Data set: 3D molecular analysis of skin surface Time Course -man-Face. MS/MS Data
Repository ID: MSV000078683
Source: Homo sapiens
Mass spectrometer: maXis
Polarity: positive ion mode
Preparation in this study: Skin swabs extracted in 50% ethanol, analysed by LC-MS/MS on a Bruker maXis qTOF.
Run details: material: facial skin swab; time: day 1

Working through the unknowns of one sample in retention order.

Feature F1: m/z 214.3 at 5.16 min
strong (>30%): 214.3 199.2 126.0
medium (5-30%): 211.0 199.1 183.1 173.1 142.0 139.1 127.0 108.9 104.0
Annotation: Ion formula probably C14H32N+.

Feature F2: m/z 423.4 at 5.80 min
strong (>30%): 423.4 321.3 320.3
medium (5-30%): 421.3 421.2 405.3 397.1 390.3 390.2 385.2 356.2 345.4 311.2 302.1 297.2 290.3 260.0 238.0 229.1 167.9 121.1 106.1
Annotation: Ion formula probably C25H47N2O3+.

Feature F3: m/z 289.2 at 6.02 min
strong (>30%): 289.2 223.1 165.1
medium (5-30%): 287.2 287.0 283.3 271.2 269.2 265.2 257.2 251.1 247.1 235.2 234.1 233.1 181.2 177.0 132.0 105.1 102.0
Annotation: Ion formula probably C12H27NaO4P+. This scan alone may not settle the call.

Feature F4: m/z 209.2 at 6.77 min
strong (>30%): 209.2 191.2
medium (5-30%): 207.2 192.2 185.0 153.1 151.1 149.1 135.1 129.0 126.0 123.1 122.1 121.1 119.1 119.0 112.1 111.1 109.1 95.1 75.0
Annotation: Composition C14H25O+; not identified further. This scan alone may not settle the call.

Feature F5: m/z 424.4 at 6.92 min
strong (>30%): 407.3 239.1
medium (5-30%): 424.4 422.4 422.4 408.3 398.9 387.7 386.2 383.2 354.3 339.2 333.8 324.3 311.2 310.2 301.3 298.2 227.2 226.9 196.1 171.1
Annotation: [M+NH4]+ of C22H46O6; a weak lead is Laureth-5, CCCCCCCCCCCCOCCOCCOCCOCCOCCO or something close to it.

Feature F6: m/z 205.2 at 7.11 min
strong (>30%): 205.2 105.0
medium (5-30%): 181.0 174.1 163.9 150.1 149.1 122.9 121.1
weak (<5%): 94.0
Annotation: Ion formula probably C15H25+. This scan alone may not settle the call.

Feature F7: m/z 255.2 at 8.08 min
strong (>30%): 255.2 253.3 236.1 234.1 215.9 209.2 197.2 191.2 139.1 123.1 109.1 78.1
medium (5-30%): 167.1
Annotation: Ion formula probably C16H31O2+. This scan alone may not settle the call.

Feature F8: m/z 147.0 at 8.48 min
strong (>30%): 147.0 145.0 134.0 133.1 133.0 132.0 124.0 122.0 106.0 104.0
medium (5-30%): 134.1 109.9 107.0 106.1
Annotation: Likely inorganic or metal-containing ion.

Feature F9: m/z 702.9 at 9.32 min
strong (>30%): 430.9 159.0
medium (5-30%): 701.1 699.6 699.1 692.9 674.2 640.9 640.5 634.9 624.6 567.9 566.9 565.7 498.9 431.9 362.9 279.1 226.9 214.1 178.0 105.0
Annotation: Probably not a sample metabolite as such: salt cluster ion, C10H6O16F6Na9+. This scan alone may not settle the call.
